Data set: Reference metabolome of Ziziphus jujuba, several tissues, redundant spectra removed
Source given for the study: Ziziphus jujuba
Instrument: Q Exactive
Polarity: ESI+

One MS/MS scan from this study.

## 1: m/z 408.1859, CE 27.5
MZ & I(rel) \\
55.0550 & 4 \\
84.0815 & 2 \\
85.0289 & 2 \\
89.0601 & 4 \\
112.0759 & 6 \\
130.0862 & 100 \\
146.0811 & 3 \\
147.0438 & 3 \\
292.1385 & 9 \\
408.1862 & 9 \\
Best ion formula, uncertain: C17H30NO10+.
Assigned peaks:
  112.0759 C6H10NO+
  130.0862 C6H12NO2+
  292.1385 C12H22NO7+
  408.1862 C17H30NO10+ (precursor)
